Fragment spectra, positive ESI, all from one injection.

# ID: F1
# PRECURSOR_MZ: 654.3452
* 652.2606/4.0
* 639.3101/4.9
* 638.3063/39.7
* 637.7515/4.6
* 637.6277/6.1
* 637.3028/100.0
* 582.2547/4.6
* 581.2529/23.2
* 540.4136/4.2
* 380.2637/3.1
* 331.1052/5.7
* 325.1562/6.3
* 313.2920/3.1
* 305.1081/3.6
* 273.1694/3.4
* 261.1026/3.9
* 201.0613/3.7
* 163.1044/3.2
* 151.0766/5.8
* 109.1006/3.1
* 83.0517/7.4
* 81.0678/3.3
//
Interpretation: Formula candidates: C33H53NO10P+ (74% of fragment height). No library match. Retention time: 20.7 min.

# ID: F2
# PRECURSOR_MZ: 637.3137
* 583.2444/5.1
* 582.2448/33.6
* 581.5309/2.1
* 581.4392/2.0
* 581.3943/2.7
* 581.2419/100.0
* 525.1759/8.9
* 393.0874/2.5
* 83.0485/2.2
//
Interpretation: Precursor loses C4H8 to 581.2419. Formula candidates: C29H49O15+ (73% of fragment height). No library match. Retention time: 20.7 min.

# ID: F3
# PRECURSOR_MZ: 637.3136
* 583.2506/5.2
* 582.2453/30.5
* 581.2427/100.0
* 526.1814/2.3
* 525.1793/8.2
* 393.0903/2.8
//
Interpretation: Precursor loses C4H8 to 581.2427. Formula candidates: C27H50NaO15+ (88% of fragment height). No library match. Retention time: 20.8 min.

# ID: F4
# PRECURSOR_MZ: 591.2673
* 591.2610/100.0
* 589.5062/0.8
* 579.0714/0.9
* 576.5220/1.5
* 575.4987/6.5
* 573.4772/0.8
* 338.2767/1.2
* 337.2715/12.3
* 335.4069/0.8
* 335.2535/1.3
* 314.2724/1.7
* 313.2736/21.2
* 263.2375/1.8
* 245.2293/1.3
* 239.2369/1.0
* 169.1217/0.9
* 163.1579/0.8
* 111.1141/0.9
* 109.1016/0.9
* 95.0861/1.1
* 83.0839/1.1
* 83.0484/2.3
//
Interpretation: Fragments with one fitting formula: 95.0861 C7H11+, 83.0839 C6H11+. Formula: undetermined. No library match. Retention time: 20.8 min.

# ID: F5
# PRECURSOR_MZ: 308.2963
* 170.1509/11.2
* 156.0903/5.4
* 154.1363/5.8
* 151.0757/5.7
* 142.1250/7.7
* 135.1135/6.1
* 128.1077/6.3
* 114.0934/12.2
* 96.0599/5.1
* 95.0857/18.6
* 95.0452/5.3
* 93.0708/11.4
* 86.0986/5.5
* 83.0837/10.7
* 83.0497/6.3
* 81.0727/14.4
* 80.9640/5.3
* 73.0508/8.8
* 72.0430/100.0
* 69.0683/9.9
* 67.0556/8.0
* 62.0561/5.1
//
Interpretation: A weak lead: FA 18:2 amide of dimethylamine, C20H37NO, [M+H]+. Retention time: 20.9 min.
Assigned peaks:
- 128.1077: C7H14NO+
- 95.0857: C7H11+
- 93.0708: C7H9+
- 83.0497: C5H7O+
- 72.0430: C3H6NO+
- 69.0683: C5H9+
- 67.0556: C5H7+

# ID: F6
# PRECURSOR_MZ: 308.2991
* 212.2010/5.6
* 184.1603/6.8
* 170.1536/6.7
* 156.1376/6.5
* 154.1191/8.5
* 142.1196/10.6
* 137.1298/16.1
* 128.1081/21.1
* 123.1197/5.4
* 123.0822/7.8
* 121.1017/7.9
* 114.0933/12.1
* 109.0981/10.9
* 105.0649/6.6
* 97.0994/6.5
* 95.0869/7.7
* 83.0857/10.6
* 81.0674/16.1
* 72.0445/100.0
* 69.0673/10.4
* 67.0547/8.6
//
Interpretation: Fragments with one fitting formula: 97.0994 C7H13+, 83.0857 C6H11+, 72.0445 C3H6NO+, 67.0547 C5H7+. Formula candidates: C20H38NO+ (49% of fragment height). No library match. Retention time: 20.9 min.

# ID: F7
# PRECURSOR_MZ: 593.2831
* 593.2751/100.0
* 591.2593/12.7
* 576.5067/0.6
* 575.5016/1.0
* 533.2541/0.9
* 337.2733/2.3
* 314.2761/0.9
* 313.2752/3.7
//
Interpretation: Formula candidates: C27H45O14+ (75% of fragment height). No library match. Retention time: 20.9 min.

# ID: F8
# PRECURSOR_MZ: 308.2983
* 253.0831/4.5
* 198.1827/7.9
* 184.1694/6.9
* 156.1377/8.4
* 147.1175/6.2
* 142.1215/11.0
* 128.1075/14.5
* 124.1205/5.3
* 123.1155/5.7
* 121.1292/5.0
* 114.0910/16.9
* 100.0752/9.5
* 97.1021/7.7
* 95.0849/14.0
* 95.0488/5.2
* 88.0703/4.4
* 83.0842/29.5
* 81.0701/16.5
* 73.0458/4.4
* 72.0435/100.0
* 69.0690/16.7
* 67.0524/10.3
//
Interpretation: A weak lead: FA 18:2 amide of dimethylamine, C20H37NO, [M+H]+. Retention time: 20.9 min.
Assigned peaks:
- 184.1694: C11H22NO+
- 156.1377: C9H18NO+
- 147.1175: C11H15+
- 142.1215: C8H16NO+
- 128.1075: C7H14NO+
- 123.1155: C9H15+
- 114.0910: C6H12NO+
- 100.0752: C5H10NO+
- 97.1021: C7H13+
- 95.0849: C7H11+
- 95.0488: C6H7O+
- 83.0842: C6H11+
- 81.0701: C6H9+
- 72.0435: C3H6NO+
- 69.0690: C5H9+

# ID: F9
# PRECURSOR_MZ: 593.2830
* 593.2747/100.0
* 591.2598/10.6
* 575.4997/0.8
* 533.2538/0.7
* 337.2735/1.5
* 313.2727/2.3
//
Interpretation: Formula candidates: C27H45O14+ (88% of fragment height). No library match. Retention time: 20.9 min.

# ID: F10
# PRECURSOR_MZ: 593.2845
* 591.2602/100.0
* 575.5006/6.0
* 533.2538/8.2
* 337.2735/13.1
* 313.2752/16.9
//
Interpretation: Formula candidates: C27H45O14+ (89% of fragment height). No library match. Retention time: 20.9 min.

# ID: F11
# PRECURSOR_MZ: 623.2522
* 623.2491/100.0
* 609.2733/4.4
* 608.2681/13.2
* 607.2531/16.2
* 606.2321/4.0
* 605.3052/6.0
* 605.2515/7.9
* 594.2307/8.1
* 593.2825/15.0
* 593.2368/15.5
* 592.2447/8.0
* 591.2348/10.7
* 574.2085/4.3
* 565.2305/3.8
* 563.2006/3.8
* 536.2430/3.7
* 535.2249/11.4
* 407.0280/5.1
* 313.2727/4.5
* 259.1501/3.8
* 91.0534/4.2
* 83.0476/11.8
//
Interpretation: Precursor loses CH2O to 593.2368. Formula: undetermined. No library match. Retention time: 21.1 min.

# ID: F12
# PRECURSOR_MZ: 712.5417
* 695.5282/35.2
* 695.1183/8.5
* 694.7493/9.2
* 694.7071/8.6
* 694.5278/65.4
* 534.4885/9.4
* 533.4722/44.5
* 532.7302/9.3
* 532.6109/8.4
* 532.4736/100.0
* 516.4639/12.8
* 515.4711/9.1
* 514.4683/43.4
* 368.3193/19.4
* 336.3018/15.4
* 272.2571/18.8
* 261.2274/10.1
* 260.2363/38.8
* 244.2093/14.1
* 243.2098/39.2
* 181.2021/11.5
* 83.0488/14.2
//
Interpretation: Tentative composition C40H74NO9+. Retention time: 21.1 min.
Assigned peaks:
- 694.5278: C40H72NO8+
- 534.4885: C34H64NO3+
- 532.4736: C34H62NO3+
- 516.4639: C30H62NO5+
- 272.2571: C16H34NO2+
- 260.2363: C18H30N+
- 243.2098: C18H27+
- 83.0488: C5H7O+

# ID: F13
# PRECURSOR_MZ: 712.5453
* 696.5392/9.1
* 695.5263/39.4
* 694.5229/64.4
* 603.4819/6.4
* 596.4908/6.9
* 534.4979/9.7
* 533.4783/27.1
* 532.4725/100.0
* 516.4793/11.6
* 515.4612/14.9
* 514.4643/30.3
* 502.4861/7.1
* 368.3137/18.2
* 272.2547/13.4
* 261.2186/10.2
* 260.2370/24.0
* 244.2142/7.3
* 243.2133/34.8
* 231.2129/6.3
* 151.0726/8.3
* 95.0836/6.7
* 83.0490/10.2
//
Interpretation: A weak lead: HexCer 34:3;O3, C40H73NO9, [M+H]+. This scan alone may not settle the call. Retention time: 21.1 min.
Assigned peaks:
- 694.5229: C40H72NO8+
- 603.4819: C34H67O8+
- 596.4908: C35H66NO6+
- 532.4725: C34H62NO3+
- 516.4793: C34H62NO2+
- 514.4643: C34H60NO2+
- 502.4861: C30H64NO4+
- 368.3137: C22H42NO3+
- 261.2186: C18H29O+
- 260.2370: C18H30N+
- 83.0490: C5H7O+

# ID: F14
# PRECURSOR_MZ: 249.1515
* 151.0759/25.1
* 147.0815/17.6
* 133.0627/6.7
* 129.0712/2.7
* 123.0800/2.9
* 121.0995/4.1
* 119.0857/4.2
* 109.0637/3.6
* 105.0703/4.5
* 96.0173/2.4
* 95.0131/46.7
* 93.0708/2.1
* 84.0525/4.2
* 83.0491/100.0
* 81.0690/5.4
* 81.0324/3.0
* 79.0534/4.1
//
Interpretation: C15H21O3+; most likely C15H20O3 as [M+H]+. No structure assigned. Retention time: 21.2 min.
Assigned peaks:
- 151.0759: C9H11O2+
- 147.0815: C10H11O+
- 121.0995: C9H13+
- 119.0857: C9H11+
- 105.0703: C8H9+
- 95.0131: C5H3O2+
- 83.0491: C5H7O+
- 81.0690: C6H9+
- 79.0534: C6H7+
Chance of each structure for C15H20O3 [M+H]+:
- Dehydrongaione, CC(C)=CC(=O)CC1(C)CCC(c2ccoc2)O1, p=15%
- 1-(furan-3-yl)-4,8-dimethylnon-7-ene-1,6-dione, CC(C)=CC(=O)CC(C)CCC(=O)c1ccoc1, p=15%
- CC(C)=CC(=O)C1C(C)CCC1(O)c1ccoc1, p=5%
- something else, p=65%

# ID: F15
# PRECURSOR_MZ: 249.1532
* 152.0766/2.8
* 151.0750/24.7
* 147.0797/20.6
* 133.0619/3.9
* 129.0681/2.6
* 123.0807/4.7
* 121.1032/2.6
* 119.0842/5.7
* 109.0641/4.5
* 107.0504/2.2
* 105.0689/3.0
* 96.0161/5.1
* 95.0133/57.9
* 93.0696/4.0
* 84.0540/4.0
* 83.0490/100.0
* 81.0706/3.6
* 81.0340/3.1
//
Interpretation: Formula candidates: C12H25O3S+ (62% of fragment height). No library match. Retention time: 21.2 min.

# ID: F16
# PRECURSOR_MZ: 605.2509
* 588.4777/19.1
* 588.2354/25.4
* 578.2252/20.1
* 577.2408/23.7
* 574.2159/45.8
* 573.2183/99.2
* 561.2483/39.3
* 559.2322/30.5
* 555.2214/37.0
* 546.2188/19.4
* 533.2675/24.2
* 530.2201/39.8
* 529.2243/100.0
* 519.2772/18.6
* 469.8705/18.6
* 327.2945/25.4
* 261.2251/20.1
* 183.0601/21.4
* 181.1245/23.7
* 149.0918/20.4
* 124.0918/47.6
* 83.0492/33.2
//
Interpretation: Precursor loses CH4O to 573.2183. Formula: undetermined. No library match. Retention time: 21.2 min.

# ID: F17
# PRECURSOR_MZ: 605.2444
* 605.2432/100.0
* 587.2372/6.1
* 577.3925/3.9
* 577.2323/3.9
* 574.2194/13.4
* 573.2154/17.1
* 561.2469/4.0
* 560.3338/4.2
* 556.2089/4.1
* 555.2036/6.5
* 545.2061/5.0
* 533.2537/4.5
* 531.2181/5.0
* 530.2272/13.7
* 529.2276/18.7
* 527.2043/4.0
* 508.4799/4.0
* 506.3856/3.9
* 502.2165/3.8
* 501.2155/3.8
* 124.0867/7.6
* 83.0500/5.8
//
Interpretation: Tentative composition C35H33N4O6+. This scan alone may not settle the call. Retention time: 21.2 min.

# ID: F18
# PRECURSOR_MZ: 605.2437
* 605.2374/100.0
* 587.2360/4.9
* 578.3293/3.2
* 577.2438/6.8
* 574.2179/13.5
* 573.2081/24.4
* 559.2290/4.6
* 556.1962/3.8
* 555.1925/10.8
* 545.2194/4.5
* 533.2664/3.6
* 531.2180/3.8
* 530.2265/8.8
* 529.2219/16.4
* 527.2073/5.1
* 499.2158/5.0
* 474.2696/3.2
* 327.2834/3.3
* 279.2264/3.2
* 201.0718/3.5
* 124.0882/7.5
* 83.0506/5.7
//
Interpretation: Tentative composition C35H33N4O6+. Likely class: Tetrapyrroles and derivatives. Retention time: 21.2 min.
Assigned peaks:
- 605.2374: C35H33N4O6+ (precursor)
- 577.2438: C34H33N4O5+
- 573.2081: C34H29N4O5+
- 559.2290: C34H31N4O4+
- 545.2194: C33H29N4O4+
- 529.2219: C33H29N4O3+
- 527.2073: C33H27N4O3+
- 499.2158: C32H27N4O2+

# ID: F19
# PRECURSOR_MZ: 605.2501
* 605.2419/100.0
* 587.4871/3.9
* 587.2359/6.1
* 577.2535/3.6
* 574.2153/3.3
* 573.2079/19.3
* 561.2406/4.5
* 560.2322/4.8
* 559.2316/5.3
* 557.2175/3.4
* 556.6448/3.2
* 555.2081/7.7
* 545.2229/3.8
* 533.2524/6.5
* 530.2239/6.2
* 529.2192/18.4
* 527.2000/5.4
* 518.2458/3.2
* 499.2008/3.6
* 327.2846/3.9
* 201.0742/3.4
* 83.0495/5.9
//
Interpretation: Precursor loses H2O to 587.2359, CO to 577.2535, C2H4O2 to 545.2229, C6H6 to 527.2000. Formula candidates: C28H37N4O11+ (96% of fragment height). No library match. Retention time: 21.2 min.

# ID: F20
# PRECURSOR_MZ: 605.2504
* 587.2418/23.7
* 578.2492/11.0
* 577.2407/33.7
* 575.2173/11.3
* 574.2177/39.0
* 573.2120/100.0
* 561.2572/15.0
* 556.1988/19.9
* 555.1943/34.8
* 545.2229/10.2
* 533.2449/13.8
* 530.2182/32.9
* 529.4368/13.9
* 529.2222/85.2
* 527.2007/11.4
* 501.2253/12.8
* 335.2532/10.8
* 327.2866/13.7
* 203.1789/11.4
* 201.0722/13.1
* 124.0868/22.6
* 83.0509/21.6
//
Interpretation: Precursor loses CO2 to 561.2572, C2H4O2 to 545.2229, C6H6 to 527.2007. Formula: undetermined. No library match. Retention time: 21.2 min.

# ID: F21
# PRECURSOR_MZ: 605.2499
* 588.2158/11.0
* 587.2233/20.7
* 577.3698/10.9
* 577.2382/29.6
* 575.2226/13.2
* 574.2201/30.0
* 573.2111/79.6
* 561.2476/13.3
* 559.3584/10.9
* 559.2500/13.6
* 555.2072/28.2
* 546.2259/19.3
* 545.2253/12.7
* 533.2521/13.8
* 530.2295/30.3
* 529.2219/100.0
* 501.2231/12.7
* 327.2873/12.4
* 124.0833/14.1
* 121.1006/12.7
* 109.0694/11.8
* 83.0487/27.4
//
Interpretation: Precursor loses NH3 to 588.2158, C2H4O2 to 545.2253. Formula candidates: C31H38N2NaO9+ (88% of fragment height). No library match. Retention time: 21.3 min.

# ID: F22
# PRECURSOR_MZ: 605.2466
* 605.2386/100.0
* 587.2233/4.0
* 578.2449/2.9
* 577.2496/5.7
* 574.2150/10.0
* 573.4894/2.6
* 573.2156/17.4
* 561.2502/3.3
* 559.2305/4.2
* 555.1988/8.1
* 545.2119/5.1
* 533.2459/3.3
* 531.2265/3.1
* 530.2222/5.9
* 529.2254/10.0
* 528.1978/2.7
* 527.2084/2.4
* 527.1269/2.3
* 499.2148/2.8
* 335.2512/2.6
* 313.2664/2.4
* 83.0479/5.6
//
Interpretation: Tentative composition C35H33N4O6+. This scan alone may not settle the call. Retention time: 21.3 min.
Assigned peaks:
- 605.2386: C35H33N4O6+ (precursor)
- 587.2233: C35H31N4O5+
- 573.2156: C34H29N4O5+
- 561.2502: C34H33N4O4+
- 559.2305: C34H31N4O4+
- 555.1988: C34H27N4O4+
- 545.2119: C33H29N4O4+
- 533.2459: C34H33N2O4+
- 529.2254: C33H29N4O3+
- 527.2084: C33H27N4O3+
- 83.0479: C5H7O+

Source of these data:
The study covers: Myoporeae, Eremophila, Bontia daphnoides, Myoporum
Instrument: micrOTOF-Q II
Sample metadata: material: leaf extract
Dataset: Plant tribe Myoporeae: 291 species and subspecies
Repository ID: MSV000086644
